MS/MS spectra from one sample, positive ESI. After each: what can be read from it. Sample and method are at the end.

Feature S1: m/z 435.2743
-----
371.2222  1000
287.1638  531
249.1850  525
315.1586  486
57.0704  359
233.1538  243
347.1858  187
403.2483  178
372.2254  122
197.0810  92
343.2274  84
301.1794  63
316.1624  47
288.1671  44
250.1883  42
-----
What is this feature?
Likely formula C25H38O6 ([M+H]+, ion C25H39O6+). Observed at 299 s.
Fragment ions: 57.0704 = C4H9+; 197.0810 = C10H13O4+; 233.1538 = C15H21O2+; 249.1850 = C16H25O2+ loss of C9H14O4; 287.1638 = C18H23O3+ loss of C7H16O3; 301.1794 = C19H25O3+ loss of C6H14O3; 343.2274 = C22H31O3+ loss of C3H8O3; 347.1858 = C20H27O5+ loss of C5H12O; 371.2222 = C23H31O4+ loss of C2H8O2; 403.2483 = C24H35O5+ loss of CH4O

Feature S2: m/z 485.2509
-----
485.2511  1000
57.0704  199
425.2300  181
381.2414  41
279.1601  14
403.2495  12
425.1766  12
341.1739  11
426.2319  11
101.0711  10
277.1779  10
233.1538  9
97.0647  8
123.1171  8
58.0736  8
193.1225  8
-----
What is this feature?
Best ion formula, uncertain: C26H38NaO7+. Observed at 299 s.
Fragment ions: 57.0704 = C4H9+; 97.0647 = C6H9O+; 123.1171 = C9H15+; 193.1225 = C12H17O2+; 233.1538 = C15H21O2+; 277.1779 = C15H26NaO3+; 279.1601 = C16H23O4+; 403.2495 = C24H35O5+ loss of C2H3NaO2; 425.2300 = C24H34NaO5+ loss of C2H4O2; 485.2511 = C26H38NaO7+ precursor

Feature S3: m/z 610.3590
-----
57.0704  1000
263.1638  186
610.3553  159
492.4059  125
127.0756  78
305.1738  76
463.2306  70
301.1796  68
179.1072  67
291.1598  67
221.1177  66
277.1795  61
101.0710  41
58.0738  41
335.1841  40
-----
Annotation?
Best ion formula, uncertain: C32H52NO10+. This ion alone may not settle the call. Observed at 301 s.
Fragment ions: 57.0704 = C4H9+; 127.0756 = C7H11O2+; 179.1072 = C11H15O2+; 221.1177 = C13H17O3+; 263.1638 = C16H23O3+; 277.1795 = C17H25O3+; 291.1598 = C17H23O4+; 301.1796 = C19H25O3+; 305.1738 = C18H25O4+; 335.1841 = C19H27O5+; 463.2306 = C25H35O8+ loss of C7H17NO2; 610.3553 = C32H52NO10+ precursor

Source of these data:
Source given for the study: environmental samples
Mass spectrometer: Q Exactive
Preparation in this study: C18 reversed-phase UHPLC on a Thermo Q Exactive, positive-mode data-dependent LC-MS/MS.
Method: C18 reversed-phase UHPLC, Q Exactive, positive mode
Project: EMP 500 Metabolomics
